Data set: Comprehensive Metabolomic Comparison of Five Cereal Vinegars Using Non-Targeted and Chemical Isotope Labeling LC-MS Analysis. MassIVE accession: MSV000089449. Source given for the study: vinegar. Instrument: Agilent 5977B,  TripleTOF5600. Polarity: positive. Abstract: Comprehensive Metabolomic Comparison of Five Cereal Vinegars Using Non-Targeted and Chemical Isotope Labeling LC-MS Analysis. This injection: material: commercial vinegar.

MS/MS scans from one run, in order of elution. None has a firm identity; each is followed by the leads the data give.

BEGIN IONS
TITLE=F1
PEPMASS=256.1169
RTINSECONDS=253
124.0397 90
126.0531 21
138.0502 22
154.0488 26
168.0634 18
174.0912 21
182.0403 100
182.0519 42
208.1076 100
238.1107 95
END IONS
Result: Tentative composition C12H18NO5+.

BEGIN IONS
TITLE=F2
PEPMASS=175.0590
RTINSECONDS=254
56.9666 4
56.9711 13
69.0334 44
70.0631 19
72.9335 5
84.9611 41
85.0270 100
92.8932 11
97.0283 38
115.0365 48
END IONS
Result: Tentative composition C7H11O5+. The call may need more than this one scan.

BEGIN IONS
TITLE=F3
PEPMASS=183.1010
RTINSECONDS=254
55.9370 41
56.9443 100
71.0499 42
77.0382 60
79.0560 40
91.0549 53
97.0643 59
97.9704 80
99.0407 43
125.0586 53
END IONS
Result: Likely formula C10H14O3 ([M+H]+, ion C10H15O3+). Some main peaks are unassigned, so the spectrum may be mixed.

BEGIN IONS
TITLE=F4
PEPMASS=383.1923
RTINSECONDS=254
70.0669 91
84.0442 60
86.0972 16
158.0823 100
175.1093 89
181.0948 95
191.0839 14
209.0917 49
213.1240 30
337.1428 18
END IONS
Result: Likely formula C17H26N4O6 ([M+H]+, ion C17H27N4O6+). (p = 0.75).
Peak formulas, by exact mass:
213.1240 C10H17N2O3+
209.0917 C10H13N2O3+
175.1093 C10H13N3+•
158.0823 C7H12NO3+
86.0972 C5H12N+
84.0442 C4H6NO+

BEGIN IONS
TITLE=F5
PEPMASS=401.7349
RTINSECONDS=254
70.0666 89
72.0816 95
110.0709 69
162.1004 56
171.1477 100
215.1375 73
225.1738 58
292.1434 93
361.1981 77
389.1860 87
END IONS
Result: By mass alone: 110.0709 C5H8N3+, 72.0816 C4H10N+. Formula: undetermined. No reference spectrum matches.

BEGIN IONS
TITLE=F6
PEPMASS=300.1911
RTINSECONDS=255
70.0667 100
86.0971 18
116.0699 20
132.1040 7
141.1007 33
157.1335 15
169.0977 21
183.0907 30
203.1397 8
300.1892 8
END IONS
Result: Likely formula C14H25N3O4 ([M+H]+, ion C14H26N3O4+). Some main peaks are unassigned, so the spectrum may be mixed.

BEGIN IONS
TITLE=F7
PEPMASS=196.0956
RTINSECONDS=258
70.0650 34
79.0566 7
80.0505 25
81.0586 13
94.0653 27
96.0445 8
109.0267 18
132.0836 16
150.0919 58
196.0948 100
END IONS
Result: Losses from the precursor: CH2O2 to 150.0919. Tentative formulas, best first: C10H14NO3+ 0.89. If right, neutral C10H13NO3, [M+H]+. If C10H14NO3+: peaks explained: 150.0919 C9H12NO+, 96.0445 C5H6NO+, 94.0653 C6H8N+, 80.0505 C5H6N+, 70.0650 C4H8N+. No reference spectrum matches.

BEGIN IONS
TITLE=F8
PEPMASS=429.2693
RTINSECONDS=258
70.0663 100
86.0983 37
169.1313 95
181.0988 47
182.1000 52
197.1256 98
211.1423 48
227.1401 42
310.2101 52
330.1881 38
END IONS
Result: Tentative composition C20H37N4O6+. (p = 0.55).
Peak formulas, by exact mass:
330.1881 C14H26N4O5+•
227.1401 C11H19N2O3+
197.1256 C5H17N4O4+
70.0663 C4H8N+

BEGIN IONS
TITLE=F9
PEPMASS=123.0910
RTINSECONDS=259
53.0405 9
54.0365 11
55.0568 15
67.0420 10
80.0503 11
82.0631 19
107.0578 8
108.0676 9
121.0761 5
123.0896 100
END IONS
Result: By mass alone: 121.0761 C7H9N2+, 80.0503 C5H6N+. Formula: undetermined. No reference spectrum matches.

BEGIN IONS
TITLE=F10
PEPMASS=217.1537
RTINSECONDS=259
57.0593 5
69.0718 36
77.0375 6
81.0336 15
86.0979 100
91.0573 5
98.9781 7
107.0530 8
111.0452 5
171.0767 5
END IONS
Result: Likely formula C10H20N2O3 ([M+H]+, ion C10H21N2O3+).

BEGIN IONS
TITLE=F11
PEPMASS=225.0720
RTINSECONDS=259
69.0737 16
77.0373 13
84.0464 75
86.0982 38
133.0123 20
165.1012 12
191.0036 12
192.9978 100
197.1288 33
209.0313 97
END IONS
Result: Formula: undetermined. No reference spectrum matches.

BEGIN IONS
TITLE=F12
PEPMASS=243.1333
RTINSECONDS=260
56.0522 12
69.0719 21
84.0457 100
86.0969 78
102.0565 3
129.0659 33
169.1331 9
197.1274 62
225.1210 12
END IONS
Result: Likely formula C11H18N2O4 ([M+H]+, ion C11H19N2O4+). (p = 0.83).
Structure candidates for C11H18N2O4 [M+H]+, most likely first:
3-(5-butan-2-yl-3,6-dioxopiperazin-2-yl)propanoic acid, CCC(C)C1NC(=O)C(CCC(=O)O)NC1=O 0.04
PyroglutamylIsoleucine, CCC(C)C(NC(=O)C1CCC(=O)N1)C(=O)O 0.04
Pyroglutamylleucine, CC(C)CC(NC(=O)C1CCC(=O)N1)C(=O)O 0.04
not listed 0.88
Peak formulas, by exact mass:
197.1274 C10H17N2O2+
169.1331 C9H17N2O+
129.0659 C5H9N2O2+
86.0969 C5H12N+
84.0457 C4H6NO+

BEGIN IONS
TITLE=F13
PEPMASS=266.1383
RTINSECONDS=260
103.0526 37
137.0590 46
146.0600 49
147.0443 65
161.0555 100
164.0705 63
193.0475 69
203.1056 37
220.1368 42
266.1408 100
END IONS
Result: Tentative composition C14H20NO4+. The call may need more than this one scan.

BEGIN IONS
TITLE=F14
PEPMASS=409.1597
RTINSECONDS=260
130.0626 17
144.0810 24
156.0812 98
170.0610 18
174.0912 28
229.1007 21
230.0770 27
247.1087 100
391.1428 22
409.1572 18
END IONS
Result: Losses from the precursor: C6H10O5 to 247.1087. By mass alone: 156.0812 C11H10N+, 144.0810 C10H10N+. Formula: undetermined. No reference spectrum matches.

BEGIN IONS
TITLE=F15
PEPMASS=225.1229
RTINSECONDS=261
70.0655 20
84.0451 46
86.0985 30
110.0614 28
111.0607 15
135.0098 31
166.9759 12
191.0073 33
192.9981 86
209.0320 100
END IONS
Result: Likely formula C11H16N2O3 ([M+H]+, ion C11H17N2O3+). Some main peaks are unassigned, so the spectrum may be mixed.

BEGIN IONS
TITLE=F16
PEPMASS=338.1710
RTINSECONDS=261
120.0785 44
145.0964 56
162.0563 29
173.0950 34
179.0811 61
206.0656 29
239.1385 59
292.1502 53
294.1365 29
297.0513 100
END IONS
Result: Tentative composition C16H24N3O5+. (p = 0.59).
Structure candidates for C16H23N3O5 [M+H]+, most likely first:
Thr-Ala-Phe, CC(NC(=O)C(N)C(C)O)C(=O)NC(Cc1ccccc1)C(=O)O 0.19
Ala-Thr-Phe, CC(N)C(=O)NC(C(=O)NC(Cc1ccccc1)C(=O)O)C(C)O 0.04
Thr-Phe-Ala, CC(NC(=O)C(Cc1ccccc1)NC(=O)C(N)C(C)O)C(=O)O 0.03
CC(NC(=O)C(N)CCO)C(=O)NC(Cc1ccccc1)C(=O)O (in silico) 0.03
not listed 0.71
Peak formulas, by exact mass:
239.1385 C12H19N2O3+
179.0811 C9H11N2O2+
173.0950 C10H11N3+•
162.0563 C9H8NO2+
145.0964 C6H13N2O2+

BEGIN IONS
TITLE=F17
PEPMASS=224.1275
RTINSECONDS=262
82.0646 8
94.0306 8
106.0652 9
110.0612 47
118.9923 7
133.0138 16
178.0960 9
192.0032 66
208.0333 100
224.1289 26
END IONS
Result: Tentative composition C12H18NO3+. Some main peaks are unassigned, so the spectrum may be mixed.

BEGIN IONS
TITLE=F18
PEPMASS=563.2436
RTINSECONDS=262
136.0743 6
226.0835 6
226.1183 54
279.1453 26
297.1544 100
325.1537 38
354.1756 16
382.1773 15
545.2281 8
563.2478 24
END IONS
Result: Tentative composition C25H35N6O9+. (p = 0.77).
Peak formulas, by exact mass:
563.2478 C25H35N6O9+ (precursor)
382.1773 C21H24N3O4+
226.1183 C10H16N3O3+
226.0835 C9H12N3O4+

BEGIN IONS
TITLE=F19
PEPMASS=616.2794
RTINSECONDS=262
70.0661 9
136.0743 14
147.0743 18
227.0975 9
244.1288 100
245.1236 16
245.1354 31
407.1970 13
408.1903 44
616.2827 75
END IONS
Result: Likely formula C29H38N6O9 ([M+H]+, ion C29H39N6O9+). The selected precursor is its M+1 isotope peak. (p = 0.91)

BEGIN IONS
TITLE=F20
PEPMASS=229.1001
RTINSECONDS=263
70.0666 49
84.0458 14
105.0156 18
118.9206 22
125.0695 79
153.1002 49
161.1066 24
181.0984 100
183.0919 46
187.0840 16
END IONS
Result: Tentative composition C10H17N2O2S+. The call may need more than this one scan.

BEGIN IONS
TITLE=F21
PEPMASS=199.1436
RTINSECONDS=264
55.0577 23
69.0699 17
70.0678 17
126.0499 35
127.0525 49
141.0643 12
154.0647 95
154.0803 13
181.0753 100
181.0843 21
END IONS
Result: Tentative composition C10H19N2O2+. The call may need more than this one scan. Some main peaks are unassigned, so the spectrum may be mixed.

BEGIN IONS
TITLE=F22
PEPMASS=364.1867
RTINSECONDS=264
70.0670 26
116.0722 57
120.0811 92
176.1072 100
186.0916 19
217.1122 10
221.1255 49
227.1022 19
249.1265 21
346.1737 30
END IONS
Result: [M+H]+ of C18H25N3O5; probably Phe-Thr-Pro, CC(O)C(NC(=O)C(N)Cc1ccccc1)C(=O)N1CCCC1C(=O)O or a near isomer. (p = 0.73).
Structure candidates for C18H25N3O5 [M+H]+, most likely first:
Phe-Thr-Pro, CC(O)C(NC(=O)C(N)Cc1ccccc1)C(=O)N1CCCC1C(=O)O 0.73
not listed 0.27
Peak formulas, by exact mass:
249.1265 C16H15N3+•
227.1022 C10H15N2O4+
186.0916 C12H12NO+
176.1072 C11H14NO+
120.0811 C8H10N+

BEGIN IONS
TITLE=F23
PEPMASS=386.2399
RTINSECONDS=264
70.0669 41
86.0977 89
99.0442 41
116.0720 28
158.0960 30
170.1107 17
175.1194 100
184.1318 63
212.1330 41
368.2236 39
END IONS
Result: By mass alone: 86.0977 C5H12N+. Formula: undetermined. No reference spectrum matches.

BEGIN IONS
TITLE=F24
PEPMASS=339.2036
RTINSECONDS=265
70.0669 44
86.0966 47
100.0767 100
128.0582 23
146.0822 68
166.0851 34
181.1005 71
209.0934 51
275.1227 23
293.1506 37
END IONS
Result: By mass alone: 100.0767 C5H10NO+, 86.0966 C5H12N+. Formula: undetermined. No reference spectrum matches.

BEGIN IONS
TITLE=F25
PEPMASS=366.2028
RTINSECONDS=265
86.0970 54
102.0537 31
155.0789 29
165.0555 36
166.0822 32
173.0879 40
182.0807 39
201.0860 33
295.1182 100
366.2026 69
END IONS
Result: Tentative composition C18H28N3O5+. The call may need more than this one scan. (p = 0.62).
Structure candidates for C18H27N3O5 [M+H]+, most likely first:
Ser-Phe-Leu, CC(C)CC(NC(=O)C(Cc1ccccc1)NC(=O)C(N)CO)C(=O)O 0.12
Ser-Phe-Ile, CCC(C)C(NC(=O)C(Cc1ccccc1)NC(=O)C(N)CO)C(=O)O 0.08
not listed 0.80
Peak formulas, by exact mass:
366.2026 C18H28N3O5+ (precursor)
295.1182 C13H17N3O5+•
201.0860 C8H13N2O4+
182.0807 C9H12NO3+
166.0822 C4H12N3O4+
165.0555 C9H9O3+
86.0970 C5H12N+

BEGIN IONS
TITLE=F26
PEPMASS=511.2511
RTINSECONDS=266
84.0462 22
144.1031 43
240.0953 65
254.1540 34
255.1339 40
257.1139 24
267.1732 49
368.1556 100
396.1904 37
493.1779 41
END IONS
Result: By mass alone: 144.1031 C7H14NO2+. Formula: undetermined. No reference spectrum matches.

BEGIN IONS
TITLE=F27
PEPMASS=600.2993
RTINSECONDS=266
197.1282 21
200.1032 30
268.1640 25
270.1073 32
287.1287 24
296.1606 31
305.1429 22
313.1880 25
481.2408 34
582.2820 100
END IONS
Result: Formula: undetermined. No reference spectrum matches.

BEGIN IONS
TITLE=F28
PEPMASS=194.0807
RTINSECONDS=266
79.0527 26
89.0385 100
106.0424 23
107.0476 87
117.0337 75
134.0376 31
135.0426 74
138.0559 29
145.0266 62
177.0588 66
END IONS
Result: Tentative composition C10H12NO3+. The call may need more than this one scan.

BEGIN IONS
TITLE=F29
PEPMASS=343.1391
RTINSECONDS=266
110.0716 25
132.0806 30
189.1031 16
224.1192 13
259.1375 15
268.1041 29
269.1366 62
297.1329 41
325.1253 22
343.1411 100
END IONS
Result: Losses from the precursor: CH2O2 to 297.1329. By mass alone: 132.0806 C9H10N+. Formula: undetermined. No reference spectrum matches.

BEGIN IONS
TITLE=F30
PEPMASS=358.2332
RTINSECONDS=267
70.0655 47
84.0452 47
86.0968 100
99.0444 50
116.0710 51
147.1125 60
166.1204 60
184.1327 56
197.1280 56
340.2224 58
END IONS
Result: Likely formula C17H31N3O5 ([M+H]+, ion C17H32N3O5+). (p = 0.77).
Peak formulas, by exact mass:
340.2224 C17H30N3O4+
197.1280 C10H17N2O2+
184.1327 C10H18NO2+
147.1125 C6H15N2O2+
116.0710 C5H10NO2+
99.0444 C5H7O2+
86.0968 C5H12N+
84.0452 C4H6NO+
70.0655 C4H8N+

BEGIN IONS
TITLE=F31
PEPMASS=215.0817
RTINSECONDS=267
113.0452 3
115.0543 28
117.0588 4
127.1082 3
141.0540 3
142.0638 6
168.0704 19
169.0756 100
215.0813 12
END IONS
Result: Tentative composition C12H11N2O2+. The call may need more than this one scan. (p = 0.54).
Peak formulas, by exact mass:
215.0813 C12H11N2O2+ (precursor)
169.0756 C11H9N2+
115.0543 C9H7+

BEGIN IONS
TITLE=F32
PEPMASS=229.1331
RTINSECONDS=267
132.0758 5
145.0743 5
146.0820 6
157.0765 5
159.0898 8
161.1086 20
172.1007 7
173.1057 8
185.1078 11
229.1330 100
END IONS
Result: Formula: undetermined. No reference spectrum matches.

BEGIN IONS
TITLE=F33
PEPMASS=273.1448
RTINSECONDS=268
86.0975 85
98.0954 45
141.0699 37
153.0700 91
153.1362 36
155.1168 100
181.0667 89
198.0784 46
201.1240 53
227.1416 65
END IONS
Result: Losses from the precursor: CH2O2 to 227.1416. By mass alone: 98.0954 C6H12N+, 86.0975 C5H12N+. Formula: undetermined. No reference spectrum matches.

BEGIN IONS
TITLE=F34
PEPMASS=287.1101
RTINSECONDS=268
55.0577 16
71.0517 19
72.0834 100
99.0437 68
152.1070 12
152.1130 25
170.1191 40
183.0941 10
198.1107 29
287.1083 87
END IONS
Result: Ion formula C11H20NaO7+; adduct and structure open. This ion alone may not settle the call.
